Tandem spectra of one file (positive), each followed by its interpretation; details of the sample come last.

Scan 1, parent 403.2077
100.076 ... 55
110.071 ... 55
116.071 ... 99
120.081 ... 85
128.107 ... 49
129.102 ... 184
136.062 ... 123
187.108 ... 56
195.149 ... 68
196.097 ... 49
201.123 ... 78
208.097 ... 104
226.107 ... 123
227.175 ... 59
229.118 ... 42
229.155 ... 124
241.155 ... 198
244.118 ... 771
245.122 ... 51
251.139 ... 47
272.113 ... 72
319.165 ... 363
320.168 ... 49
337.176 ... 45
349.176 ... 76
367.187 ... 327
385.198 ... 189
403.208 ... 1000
Mass differences fit H2O to 385.198, 2 H2O to 367.187, C6H10O5 to 241.155. Fragments: 367.187 C18H27N2O6+, 319.165 C17H23N2O4+, 244.118 C11H18NO5+, 241.155 C12H21N2O3+. Likely formula C18H30N2O8 ([M+H]+, ion C18H31N2O8+). Class: Carboxylic acids and derivatives. Confidence 0.90. Observed at 2.2 min.

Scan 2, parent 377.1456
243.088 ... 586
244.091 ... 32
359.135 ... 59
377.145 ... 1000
Mass differences fit H2O to 359.135. Likely Riboflavin, Cc1cc2nc3c(=O)[nH]c(=O)nc-3n(CC(O)C(O)C(O)CO)c2cc1C (C17H20N4O6, [M+H]+). Class: Pteridines and derivatives. Confidence 0.90. Observed at 2.3 min.
Ranked candidates for C17H20N4O6 [M+H]+: Riboflavin, Cc1cc2nc3c(=O)[nH]c(=O)nc-3n(CC(O)C(O)C(O)CO)c2cc1C, p=90%; not listed, p=10%

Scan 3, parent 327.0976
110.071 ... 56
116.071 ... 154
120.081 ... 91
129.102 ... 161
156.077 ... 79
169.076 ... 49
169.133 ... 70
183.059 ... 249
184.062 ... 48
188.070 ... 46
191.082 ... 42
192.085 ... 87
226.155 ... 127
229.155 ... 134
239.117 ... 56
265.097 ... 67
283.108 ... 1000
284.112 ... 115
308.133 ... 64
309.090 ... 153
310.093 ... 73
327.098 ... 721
Mass differences fit CO2 to 283.108. Best ion formula, uncertain: C17H15N2O5+. Another ion of the same compound would help confirm this. Observed at 2.3 min.

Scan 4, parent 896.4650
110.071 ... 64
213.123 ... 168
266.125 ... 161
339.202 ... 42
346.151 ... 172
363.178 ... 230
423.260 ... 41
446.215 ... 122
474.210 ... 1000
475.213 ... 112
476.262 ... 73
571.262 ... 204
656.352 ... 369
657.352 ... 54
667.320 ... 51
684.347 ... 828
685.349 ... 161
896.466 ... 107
Assigned ions: 213.123 C10H17N2O3+, 110.071 C5H8N3+. Best ion formula, uncertain: C42H62N11O11+. Confidence 0.56. Observed at 2.3 min.

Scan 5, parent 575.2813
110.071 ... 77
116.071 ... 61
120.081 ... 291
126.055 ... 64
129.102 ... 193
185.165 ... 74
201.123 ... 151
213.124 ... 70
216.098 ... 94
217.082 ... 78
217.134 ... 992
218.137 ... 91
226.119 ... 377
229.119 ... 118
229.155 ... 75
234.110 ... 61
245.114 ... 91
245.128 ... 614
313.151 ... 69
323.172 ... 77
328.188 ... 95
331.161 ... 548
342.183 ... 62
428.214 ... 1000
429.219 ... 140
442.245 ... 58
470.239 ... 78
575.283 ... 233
Fragment formulas: 428.214 C18H30N5O7+, 331.161 C13H23N4O6+, 245.128 C14H17N2O2+, 226.119 C10H16N3O3+, 217.134 C13H17N2O+, 129.102 C6H13N2O+. [M+H]+ of C27H38N6O8; probably NC(=O)CCC(NC(=O)C1CCCN1C(=O)C1CCCN1C(=O)C(N)Cc1ccccc1)C(=O)NC(CO)C(=O)O or a near isomer. Class: Polypeptides. Confidence 0.74. Observed at 2.3 min.
Ranked candidates for C27H38N6O8 [M+H]+: NC(=O)CCC(NC(=O)C1CCCN1C(=O)C1CCCN1C(=O)C(N)Cc1ccccc1)C(=O)NC(CO)C(=O)O, p=74%; not listed, p=26%

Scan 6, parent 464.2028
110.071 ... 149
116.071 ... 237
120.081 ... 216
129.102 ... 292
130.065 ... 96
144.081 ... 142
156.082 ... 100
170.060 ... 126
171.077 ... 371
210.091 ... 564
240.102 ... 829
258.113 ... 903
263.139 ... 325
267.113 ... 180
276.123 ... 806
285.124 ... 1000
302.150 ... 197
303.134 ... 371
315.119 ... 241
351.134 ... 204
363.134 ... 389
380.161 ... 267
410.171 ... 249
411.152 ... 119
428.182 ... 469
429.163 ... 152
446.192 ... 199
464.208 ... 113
Mass differences fit H2O to 446.192, 2 H2O to 428.182, 3 H2O to 410.171, C6H10O5 to 302.150. Assigned ions: 285.124 C16H17N2O3+, 258.113 C15H16NO3+. Likely formula C22H29N3O8 ([M+H]+, ion C22H30N3O8+). Confidence 0.90. Observed at 2.3 min.

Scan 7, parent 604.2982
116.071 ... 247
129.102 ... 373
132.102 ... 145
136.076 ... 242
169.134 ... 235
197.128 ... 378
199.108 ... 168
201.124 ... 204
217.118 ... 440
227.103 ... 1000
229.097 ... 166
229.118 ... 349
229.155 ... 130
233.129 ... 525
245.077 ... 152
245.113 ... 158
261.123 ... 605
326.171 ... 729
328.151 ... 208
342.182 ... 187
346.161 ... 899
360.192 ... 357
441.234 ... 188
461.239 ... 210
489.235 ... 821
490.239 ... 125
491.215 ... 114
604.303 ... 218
Main product ions: 489.235 C24H33N4O7+, 346.161 C14H24N3O7+, 326.171 C15H24N3O5+, 227.103 C10H15N2O4+. Tentatively beta-casochemotide-1, CC(C)C(NC(=O)C1CCCN1C(=O)C(N)Cc1ccc(O)cc1)C(=O)NC(CCC(=O)O)C(=O)N1CCCC1C(=O)O or a related isomer (C29H41N5O9, [M+H]+). Confidence 0.51. Observed at 2.3 min.
Ranked candidates for C29H41N5O9 [M+H]+: beta-casochemotide-1, CC(C)C(NC(=O)C1CCCN1C(=O)C(N)Cc1ccc(O)cc1)C(=O)NC(CCC(=O)O)C(=O)N1CCCC1C(=O)O, p=34%; not listed, p=66%

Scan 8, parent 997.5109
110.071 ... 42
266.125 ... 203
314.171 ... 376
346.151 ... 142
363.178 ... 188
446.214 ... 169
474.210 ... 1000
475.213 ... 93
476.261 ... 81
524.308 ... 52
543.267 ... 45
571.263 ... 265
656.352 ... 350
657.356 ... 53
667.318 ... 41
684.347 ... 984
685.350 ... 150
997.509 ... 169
Likely formula C46H68N12O13 ([M+H]+, ion C46H69N12O13+). Confidence 0.73. Observed at 2.3 min.
Ranked candidates for C46H68N12O13 [M+H]+: CC(C)CC(NC(=O)C1CCCN1C(=O)C(CCC(N)=O)NC(=O)C(Cc1cnc[nH]1)NC(=O)C1CCCN1C(=O)C1CCC(=O)N1)C(=O)N1CCCC1C(=O)N1CCCC1C(=O)NC(C(=O)O)C(C)O (in silico), p=8%; CCC(C)C(NC(=O)C1CCCN1C(=O)C(CCC(N)=O)NC(=O)C(Cc1cnc[nH]1)NC(=O)C1CCCN1C(=O)C1CCC(=O)N1)C(=O)N1CCCC1C(=O)N1CCCC1C(=O)NC(C(=O)O)C(C)O (in silico), p=3%; not listed, p=89%

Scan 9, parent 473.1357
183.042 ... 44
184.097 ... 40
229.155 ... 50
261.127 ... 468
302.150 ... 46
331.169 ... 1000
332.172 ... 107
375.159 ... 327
Mass differences fit H3PO4 to 375.159. Formula candidates: C16H30N2O10PS+, score 0.49. Observed at 2.3 min.

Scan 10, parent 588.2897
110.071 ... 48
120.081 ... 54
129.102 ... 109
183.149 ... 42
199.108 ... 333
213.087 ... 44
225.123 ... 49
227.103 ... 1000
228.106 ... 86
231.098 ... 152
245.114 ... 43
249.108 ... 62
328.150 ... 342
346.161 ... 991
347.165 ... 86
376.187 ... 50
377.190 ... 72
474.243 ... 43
Fragment formulas: 346.161 C14H24N3O7+, 328.150 C14H22N3O6+, 231.098 C9H15N2O5+, 227.103 C10H15N2O4+, 199.108 C9H15N2O3+, 129.102 C6H13N2O+. Tentatively CC(C)CC(N)C(=O)N1CCCC1C(=O)NC(CCC(=O)O)C(=O)NC(C(=O)NC(CCC(=O)O)C(=O)O)C(C)O or a related isomer (C25H41N5O11, [M+H]+). Class: Polypeptides. Confidence 0.51. Observed at 2.4 min.

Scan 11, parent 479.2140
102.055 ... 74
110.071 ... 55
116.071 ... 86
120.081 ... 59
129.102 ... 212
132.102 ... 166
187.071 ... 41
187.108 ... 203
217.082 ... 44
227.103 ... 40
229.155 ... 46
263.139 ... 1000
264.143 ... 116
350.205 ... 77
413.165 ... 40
Assigned ions: 263.139 C14H19N2O3+, 187.108 C8H15N2O3+, 132.102 C6H14NO2+, 129.102 C6H13N2O+. Best ion formula, uncertain: C22H31N4O8+. Confidence 0.61. Observed at 2.4 min.

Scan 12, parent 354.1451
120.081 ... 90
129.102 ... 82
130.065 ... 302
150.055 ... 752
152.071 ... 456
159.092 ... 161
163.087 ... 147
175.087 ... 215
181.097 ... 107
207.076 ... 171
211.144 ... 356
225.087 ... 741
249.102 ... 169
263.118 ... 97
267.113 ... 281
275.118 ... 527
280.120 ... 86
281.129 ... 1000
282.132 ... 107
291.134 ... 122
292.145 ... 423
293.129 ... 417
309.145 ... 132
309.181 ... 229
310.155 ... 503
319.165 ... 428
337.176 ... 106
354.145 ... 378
Mass differences fit CO2 to 310.155. Tentatively Cc1ncc(CO)c(C2NC(C(=O)O)Cc3c2[nH]c2ccccc32)c1O or a related isomer (C19H19N3O4, [M+H]+). Confidence 0.51. Observed at 2.4 min.
Ranked candidates for C19H19N3O4 [M+H]+: Cc1ncc(CO)c(C2NC(C(=O)O)Cc3c2[nH]c2ccccc32)c1O, p=40%; Cc1ncc(CO)c(C=NC(Cc2c[nH]c3ccccc23)C(=O)O)c1O, p=5%; O=C(O)C1=CC(=CC=NC(Cc2c[nH]c3ccccc23)C(=O)O)CCN1, p=4%; not listed, p=51%

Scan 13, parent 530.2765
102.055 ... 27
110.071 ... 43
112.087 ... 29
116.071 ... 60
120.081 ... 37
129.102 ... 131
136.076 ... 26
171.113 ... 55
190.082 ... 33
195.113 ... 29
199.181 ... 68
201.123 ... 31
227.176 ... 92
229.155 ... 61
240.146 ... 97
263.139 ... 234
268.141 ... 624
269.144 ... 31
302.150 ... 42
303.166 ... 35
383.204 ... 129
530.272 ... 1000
By mass alone: 171.113 C8H15N2O2+, 116.071 C5H10NO2+. Observed at 2.4 min.

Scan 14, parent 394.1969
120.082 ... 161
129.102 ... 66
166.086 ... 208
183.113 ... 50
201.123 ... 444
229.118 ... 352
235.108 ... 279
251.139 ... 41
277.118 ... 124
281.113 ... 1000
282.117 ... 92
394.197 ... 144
Tentatively Leu-Asp-Phe, CC(C)CC(N)C(=O)NC(CC(=O)O)C(=O)NC(Cc1ccccc1)C(=O)O or a related isomer (C19H27N3O6, [M+H]+). Confidence 0.50. Observed at 2.4 min.

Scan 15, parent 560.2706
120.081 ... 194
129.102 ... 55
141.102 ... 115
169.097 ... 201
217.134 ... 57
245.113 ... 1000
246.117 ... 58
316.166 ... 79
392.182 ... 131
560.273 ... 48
Fragments: 392.182 C19H26N3O6+, 245.113 C10H17N2O5+, 169.097 C8H13N2O2+, 141.102 C7H13N2O+. [M+H]+ of C27H37N5O8; probably CC(N)C(=O)N1CCCC1C(=O)NC(Cc1ccccc1)C(=O)N1CCCC1C(=O)NC(CCC(=O)O)C(=O)O or a near isomer. Class: Polypeptides. Confidence 0.77. Observed at 2.4 min.
Ranked candidates for C27H37N5O8 [M+H]+: CC(N)C(=O)N1CCCC1C(=O)NC(Cc1ccccc1)C(=O)N1CCCC1C(=O)NC(CCC(=O)O)C(=O)O, p=77%; not listed, p=23%

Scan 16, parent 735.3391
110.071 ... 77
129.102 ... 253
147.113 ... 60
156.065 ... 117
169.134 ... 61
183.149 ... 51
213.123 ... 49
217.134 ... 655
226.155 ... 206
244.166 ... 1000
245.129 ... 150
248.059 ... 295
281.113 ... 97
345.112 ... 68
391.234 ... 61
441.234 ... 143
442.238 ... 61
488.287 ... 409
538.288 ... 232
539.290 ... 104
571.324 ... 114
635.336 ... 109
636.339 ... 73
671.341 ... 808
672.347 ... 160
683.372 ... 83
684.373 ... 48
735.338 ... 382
By mass alone: 169.134 C9H17N2O+, 129.102 C6H13N2O+, 110.071 C5H8N3+. Formula candidates: C42H47N4O8+, score 0.16. Observed at 2.4 min.

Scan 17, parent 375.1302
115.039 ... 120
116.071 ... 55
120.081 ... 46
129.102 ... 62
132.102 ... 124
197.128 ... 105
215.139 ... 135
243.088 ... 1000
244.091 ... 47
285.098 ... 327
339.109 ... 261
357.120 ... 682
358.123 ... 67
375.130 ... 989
Mass differences fit H2O to 357.120, 2 H2O to 339.109, C5H8O4 to 243.088. Peaks explained: 357.120 C17H17N4O5+, 285.098 C14H13N4O3+, 243.088 C12H11N4O2+. Best ion formula, uncertain: C17H19N4O6+. Class: Pteridines and derivatives. Confidence 0.70. Observed at 2.4 min.
Ranked candidates for C17H18N4O6 [M+H]+: Vitamin B2 aldehyde, Cc1cc2nc3c(=O)[nH]c(=O)nc-3n(CC(O)C(O)C(O)C=O)c2cc1C, p=33%; Cc1cc2nc3c(=O)[nH]c(=O)nc-3n(CC3OC(O)C(O)C3O)c2cc1C, p=13%; not listed, p=54%

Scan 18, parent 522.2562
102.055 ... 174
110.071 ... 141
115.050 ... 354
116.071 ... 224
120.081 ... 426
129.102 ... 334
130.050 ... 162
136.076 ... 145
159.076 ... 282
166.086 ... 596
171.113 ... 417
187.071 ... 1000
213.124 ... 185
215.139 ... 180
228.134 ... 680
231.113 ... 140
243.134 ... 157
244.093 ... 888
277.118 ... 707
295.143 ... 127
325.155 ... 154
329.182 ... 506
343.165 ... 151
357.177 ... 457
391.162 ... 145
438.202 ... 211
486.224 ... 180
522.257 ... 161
By mass alone: 171.113 C8H15N2O2+, 129.102 C6H13N2O+, 115.050 C4H7N2O2+. Observed at 2.4 min.

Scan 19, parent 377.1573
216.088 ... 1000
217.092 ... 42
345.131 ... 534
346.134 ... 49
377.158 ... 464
Mass differences fit CH4O to 345.131. Best ion formula, uncertain: C20H25O7+. This spectrum alone may not be enough to confirm it. Some main peaks are unassigned, so the spectrum may be mixed. Observed at 2.5 min.

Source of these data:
Organism: Streptomyces sp.
MS platform: Q Exactive
Preparation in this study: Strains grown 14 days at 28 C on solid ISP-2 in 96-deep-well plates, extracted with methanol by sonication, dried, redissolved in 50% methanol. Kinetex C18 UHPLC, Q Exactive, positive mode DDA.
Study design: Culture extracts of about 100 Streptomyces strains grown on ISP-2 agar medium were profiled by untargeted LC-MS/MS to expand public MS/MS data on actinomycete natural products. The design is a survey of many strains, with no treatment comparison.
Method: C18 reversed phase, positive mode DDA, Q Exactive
Extract: methanol
Material: culture extract
Time: 14 days
Medium: ISP-2 agar
Data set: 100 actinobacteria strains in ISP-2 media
